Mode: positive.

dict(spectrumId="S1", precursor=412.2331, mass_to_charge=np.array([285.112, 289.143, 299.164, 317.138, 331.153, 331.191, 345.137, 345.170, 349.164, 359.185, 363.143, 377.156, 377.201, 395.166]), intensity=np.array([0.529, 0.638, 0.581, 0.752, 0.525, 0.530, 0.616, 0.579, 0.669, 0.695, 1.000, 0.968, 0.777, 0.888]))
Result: Ion C21H34NO7+, likely [M+NH4]+ of C21H30O7; structure open. Retention time: 7.6 min.
Annotated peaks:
359.185: C21H27O5+ loss of 2 H2O + NH3
349.164: C19H25O6+ loss of C2H9NO
345.170: C20H25O5+ loss of CH9NO2
331.191: C20H27O4+ loss of CH7NO3
331.153: C19H23O5+ loss of C2H11NO2
317.138: C18H21O5+ loss of C3H13NO2
299.164: C19H23O3+

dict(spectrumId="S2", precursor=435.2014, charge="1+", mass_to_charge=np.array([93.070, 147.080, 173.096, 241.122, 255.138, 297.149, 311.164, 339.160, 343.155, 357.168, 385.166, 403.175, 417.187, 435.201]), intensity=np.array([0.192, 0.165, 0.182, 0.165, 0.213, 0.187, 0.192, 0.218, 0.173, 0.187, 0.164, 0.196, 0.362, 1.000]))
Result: Best ion formula, uncertain: C23H31O8+. Retention time: 7.8 min.
Annotated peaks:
435.201: C23H31O8+ precursor
403.175: C22H27O7+ loss of CH4O
385.166: C22H25O6+ loss of CH6O2
357.168: C21H25O5+ loss of C2H6O3
343.155: C20H23O5+ loss of C3H8O3
339.160: C21H23O4+ loss of C2H8O4
311.164: C20H23O3+
297.149: C19H21O3+
255.138: C17H19O2+
241.122: C16H17O2+
173.096: C12H13O+
147.080: C10H11O+
93.070: C7H9+

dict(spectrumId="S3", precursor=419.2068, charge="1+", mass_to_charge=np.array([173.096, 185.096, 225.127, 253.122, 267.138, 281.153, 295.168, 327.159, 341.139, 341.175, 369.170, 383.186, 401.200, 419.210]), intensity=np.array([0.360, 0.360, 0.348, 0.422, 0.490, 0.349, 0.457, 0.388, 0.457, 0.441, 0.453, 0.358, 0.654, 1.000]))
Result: Ion C23H31O7+, likely [M+H]+ of C23H30O7; structure open. Retention time: 7.8 min.
Ranked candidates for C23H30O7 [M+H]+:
Picrasin B acetate, COC1=C(C)C2CC(=O)OC3CC4C(C)CC(OC(C)=O)C(=O)C4(C)C(C1=O)C32C 0.06
COC1=C(C)C2CC(=O)OC3CC4C(C)CC(=O)C(OC(C)=O)C4(C)C(C1=O)C32C 0.05
COCC1CC(OC(C)=O)C(=O)C2C1(C)CCC1C(=O)OC(c3ccoc3)CC12C 0.04
something else 0.85
Annotated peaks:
419.210: C23H31O7+ precursor
383.186: C23H27O5+ loss of 2 H2O
369.170: C22H25O5+ loss of CH6O2
341.175: C21H25O4+ loss of C2H6O3
341.139: C20H21O5+ loss of C3H10O2
327.159: C20H23O4+ loss of C3H8O3
295.168: C20H23O2+
281.153: C19H21O2+
267.138: C18H19O2+
253.122: C17H17O2+
225.127: C16H17O+
185.096: C13H13O+
173.096: C12H13O+

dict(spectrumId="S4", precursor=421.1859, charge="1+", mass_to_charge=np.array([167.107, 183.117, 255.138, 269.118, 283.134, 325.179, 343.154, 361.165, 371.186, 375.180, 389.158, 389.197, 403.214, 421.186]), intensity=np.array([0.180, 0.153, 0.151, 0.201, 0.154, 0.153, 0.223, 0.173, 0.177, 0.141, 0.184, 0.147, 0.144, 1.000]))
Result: Ion C22H29O8+, likely [M+H]+ of C22H28O8; structure open. Retention time: 7.9 min.
Ranked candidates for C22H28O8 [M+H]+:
COC1=C(OC)C(=O)C2(C)C(C1)CC1OC(=O)CC3C(CO)=C(OC)C(=O)C2C13C 0.12
something else 0.88
Annotated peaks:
421.186: C22H29O8+ precursor
389.158: C21H25O7+ loss of CH4O
375.180: C21H27O6+ loss of CH2O2
361.165: C20H25O6+ loss of C2H4O2
343.154: C20H23O5+ loss of C2H6O3
325.179: C21H25O3+ loss of CH4O5
283.134: C18H19O3+
269.118: C17H17O3+
255.138: C17H19O2+
183.117: C14H15+
167.107: C10H15O2+

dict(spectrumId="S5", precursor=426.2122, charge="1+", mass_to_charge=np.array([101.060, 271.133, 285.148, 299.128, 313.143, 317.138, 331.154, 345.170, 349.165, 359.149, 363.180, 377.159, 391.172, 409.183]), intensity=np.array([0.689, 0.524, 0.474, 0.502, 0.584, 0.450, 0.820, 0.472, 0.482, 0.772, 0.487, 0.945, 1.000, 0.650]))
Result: Ion C21H32NO8+, likely [M+NH4]+ of C21H28O8; structure open. Retention time: 7.9 min.
Annotated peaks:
377.159: C20H25O7+ loss of CH7NO
363.180: C20H27O6+ loss of CH5NO2
359.149: C20H23O6+ loss of CH9NO2
349.165: C19H25O6+ loss of C2H7NO2
345.170: C20H25O5+ loss of CH7NO3
331.154: C19H23O5+ loss of C2H9NO3
317.138: C18H21O5+
313.143: C19H21O4+
299.128: C18H19O4+
285.148: C18H21O3+
101.060: C5H9O2+

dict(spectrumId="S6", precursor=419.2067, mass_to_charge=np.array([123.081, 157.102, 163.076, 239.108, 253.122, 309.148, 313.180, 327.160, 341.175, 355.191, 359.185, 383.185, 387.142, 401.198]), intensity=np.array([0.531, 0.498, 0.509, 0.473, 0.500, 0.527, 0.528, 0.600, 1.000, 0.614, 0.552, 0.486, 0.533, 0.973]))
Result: Ion C23H31O7+, likely [M+H]+ of C23H30O7; structure open. Retention time: 8.0 min.
Annotated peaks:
383.185: C23H27O5+ loss of 2 H2O
359.185: C21H27O5+ loss of C2H4O2
355.191: C22H27O4+ loss of CH2O2 + H2O
341.175: C21H25O4+ loss of C2H6O3
327.160: C20H23O4+ loss of C3H8O3
313.180: C20H25O3+
309.148: C20H21O3+
253.122: C17H17O2+
239.108: C16H15O2+
163.076: C10H11O2+
157.102: C12H13+
123.081: C8H11O+

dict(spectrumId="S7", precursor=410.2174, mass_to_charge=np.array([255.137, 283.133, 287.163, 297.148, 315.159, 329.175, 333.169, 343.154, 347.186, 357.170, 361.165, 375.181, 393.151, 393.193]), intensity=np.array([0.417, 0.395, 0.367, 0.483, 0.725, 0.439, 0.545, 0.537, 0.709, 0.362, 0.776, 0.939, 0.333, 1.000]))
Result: Ion C21H32NO7+, likely [M+NH4]+ of C21H28O7; structure open. Retention time: 8.0 min.
Annotated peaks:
375.181: C21H27O6+ loss of H2O + NH3
361.165: C20H25O6+ loss of CH7NO
357.170: C21H25O5+ loss of 2 H2O + NH3
347.186: C20H27O5+ loss of CH5NO2
343.154: C20H23O5+ loss of CH9NO2
333.169: C19H25O5+ loss of C2H7NO2
329.175: C20H25O4+ loss of CH7NO3
315.159: C19H23O4+ loss of C2H9NO3
297.148: C19H21O3+
287.163: C18H23O3+
283.133: C18H19O3+

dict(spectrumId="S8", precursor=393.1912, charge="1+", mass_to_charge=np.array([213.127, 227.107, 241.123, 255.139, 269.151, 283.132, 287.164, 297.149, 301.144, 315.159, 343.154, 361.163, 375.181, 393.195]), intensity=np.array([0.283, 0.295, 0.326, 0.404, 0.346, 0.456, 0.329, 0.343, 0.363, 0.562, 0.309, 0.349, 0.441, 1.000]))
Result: Candidate ion formulas, none certain: C21H29O7+, score 0.89; C22H25N4O3+, score 0.09. Top candidate: [M+H]+ of C21H28O7. Assuming C21H29O7+: peaks explained: 375.181 C21H27O6+, 361.163 C20H25O6+, 343.154 C20H23O5+, 315.159 C19H23O4+, 301.144 C18H21O4+, 297.149 C19H21O3+, 287.164 C18H23O3+, 283.132 C18H19O3+, 255.139 C17H19O2+, 241.123 C16H17O2+, 227.107 C15H15O2+, 213.127 C15H17O+. Neutral losses: H2O to 375.181, C6H12O6 to 213.127. Retention time: 8.0 min.

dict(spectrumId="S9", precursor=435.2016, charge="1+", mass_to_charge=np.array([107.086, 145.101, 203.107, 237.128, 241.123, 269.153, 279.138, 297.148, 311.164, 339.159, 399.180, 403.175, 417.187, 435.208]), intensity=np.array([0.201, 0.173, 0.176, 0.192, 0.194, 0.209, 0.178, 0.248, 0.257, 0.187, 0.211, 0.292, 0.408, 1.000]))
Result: Neutral losses: CH4O to 403.175, 2 H2O to 399.180. Low-mass fragments fit 145.101 C11H13+, 107.086 C8H11+. Retention time: 8.0 min.

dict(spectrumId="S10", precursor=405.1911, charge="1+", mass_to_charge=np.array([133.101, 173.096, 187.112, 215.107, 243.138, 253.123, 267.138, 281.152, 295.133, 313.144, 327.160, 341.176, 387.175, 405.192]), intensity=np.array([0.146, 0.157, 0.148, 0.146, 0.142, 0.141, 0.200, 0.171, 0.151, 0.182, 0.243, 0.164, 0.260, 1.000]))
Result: Ion C22H29O7+, likely [M+H]+ of C22H28O7; structure open. Retention time: 8.2 min.
Annotated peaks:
405.192: C22H29O7+ precursor
341.176: C21H25O4+ loss of CH2O2 + H2O
327.160: C20H23O4+ loss of C2H6O3
313.144: C19H21O4+ loss of C3H8O3
295.133: C19H19O3+
281.152: C19H21O2+
267.138: C18H19O2+
253.123: C17H17O2+
243.138: C16H19O2+
215.107: C14H15O2+
187.112: C13H15O+
173.096: C12H13O+
133.101: C10H13+

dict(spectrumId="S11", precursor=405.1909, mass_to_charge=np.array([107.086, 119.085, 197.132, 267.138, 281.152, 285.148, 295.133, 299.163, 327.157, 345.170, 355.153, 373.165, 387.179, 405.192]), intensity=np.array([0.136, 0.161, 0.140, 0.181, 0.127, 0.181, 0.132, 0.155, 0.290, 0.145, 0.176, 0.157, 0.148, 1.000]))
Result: Ion formula C22H29O7+; adduct and structure open. Retention time: 8.4 min.
Annotated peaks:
405.192: C22H29O7+ precursor
387.179: C22H27O6+ loss of H2O
373.165: C21H25O6+ loss of CH4O
355.153: C21H23O5+ loss of CH6O2
345.170: C20H25O5+ loss of C2H4O2
299.163: C19H23O3+
295.133: C19H19O3+
285.148: C18H21O3+
267.138: C18H19O2+
197.132: C15H17+
119.085: C9H11+
107.086: C8H11+

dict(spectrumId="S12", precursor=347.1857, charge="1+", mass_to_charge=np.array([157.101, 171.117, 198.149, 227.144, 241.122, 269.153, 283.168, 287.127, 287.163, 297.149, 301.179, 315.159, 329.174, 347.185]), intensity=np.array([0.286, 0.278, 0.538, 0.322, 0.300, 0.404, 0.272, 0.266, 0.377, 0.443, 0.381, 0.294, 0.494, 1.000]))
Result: Ion formula C20H27O5+; adduct and structure open. Retention time: 8.5 min.
Ranked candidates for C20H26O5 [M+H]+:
gibberellin A4 methyl ester, C=C1CC23CC1CCC2C12CCC(O)C(C)(C(=O)O1)C2C3C(=O)OC 0.07
gibberellin A20 methyl ester, C=C1CC23CC1(O)CCC2C12CCCC(C)(C(=O)O1)C2C3C(=O)OC 0.03
something else 0.90
Annotated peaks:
347.185: C20H27O5+ precursor
329.174: C20H25O4+ loss of H2O
315.159: C19H23O4+ loss of CH4O
301.179: C19H25O3+ loss of CH2O2
297.149: C19H21O3+ loss of CH6O2
287.163: C18H23O3+ loss of C2H4O2
287.127: C17H19O4+ loss of C3H8O
283.168: C19H23O2+ loss of CH2O2 + H2O
269.153: C18H21O2+ loss of C2H6O3
241.122: C16H17O2+
227.144: C16H19O+
171.117: C13H15+
157.101: C12H13+

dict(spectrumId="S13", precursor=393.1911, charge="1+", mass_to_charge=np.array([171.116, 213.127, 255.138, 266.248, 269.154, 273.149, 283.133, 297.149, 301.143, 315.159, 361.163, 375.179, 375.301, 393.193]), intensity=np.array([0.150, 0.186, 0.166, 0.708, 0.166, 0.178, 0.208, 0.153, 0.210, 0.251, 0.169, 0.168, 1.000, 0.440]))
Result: Best ion formula, uncertain: C21H29O7+. Retention time: 8.5 min.
Annotated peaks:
393.193: C21H29O7+ precursor
375.179: C21H27O6+ loss of H2O
361.163: C20H25O6+ loss of CH4O
315.159: C19H23O4+ loss of C2H6O3
301.143: C18H21O4+ loss of C3H8O3
297.149: C19H21O3+ loss of C2H8O4
283.133: C18H19O3+
273.149: C17H21O3+
269.154: C18H21O2+
255.138: C17H19O2+
213.127: C15H17O+
171.116: C13H15+

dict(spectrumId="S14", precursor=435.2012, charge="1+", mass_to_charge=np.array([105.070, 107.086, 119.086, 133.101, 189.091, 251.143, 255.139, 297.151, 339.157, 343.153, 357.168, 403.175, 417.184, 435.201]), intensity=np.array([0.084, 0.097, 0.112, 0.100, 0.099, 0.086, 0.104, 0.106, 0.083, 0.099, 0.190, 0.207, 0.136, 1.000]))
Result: Best ion formula, uncertain: C23H31O8+. Retention time: 8.6 min.
Annotated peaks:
435.201: C23H31O8+ precursor
403.175: C22H27O7+ loss of CH4O
357.168: C21H25O5+ loss of C2H6O3
343.153: C20H23O5+ loss of C3H8O3
255.139: C17H19O2+
251.143: C18H19O+
189.091: C12H13O2+
133.101: C10H13+
119.086: C9H11+
107.086: C8H11+
105.070: C8H9+

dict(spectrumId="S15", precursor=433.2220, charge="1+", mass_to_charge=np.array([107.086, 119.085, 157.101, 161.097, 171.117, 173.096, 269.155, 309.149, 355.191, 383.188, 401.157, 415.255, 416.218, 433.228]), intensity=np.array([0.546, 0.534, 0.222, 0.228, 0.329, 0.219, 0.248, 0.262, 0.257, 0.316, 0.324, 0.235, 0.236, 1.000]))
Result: Ion C24H33O7+, likely [M+H]+ of C24H32O7; structure open. Retention time: 8.7 min.
Ranked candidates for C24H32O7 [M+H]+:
Chrolactomycin, C=C1C(=O)C2(OC)C(=O)OC34CC(C)C(C(=O)O)=CC3CCCC(C)CC(C)C1OC24 0.42
Atranone T, CC1=CCC2=C(C(C)C)C(O)C(=O)OC2(C)CCC(C)=C2OC(=O)C3C2C1OC3(C)O 0.16
Atranone F, CC(=O)OC1C(C)=CCC2C(C(C)C)=CC(=O)OC2(C)CCC(C)=C2OC(=O)CC21O 0.06
something else 0.36
Annotated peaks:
416.218: C24H32O6+•
355.191: C22H27O4+ loss of C2H6O3
173.096: C12H13O+
171.117: C13H15+
161.097: C11H13O+
157.101: C12H13+
119.085: C9H11+
107.086: C8H11+

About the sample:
Source given for the study: environmental samples
MS platform: Q Exactive
Study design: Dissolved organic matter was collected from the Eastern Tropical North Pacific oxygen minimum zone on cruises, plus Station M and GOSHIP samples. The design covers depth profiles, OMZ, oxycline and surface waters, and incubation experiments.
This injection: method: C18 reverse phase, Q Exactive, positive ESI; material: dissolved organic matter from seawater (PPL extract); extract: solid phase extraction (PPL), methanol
Dataset: Lab ETNP 2017 and 2018
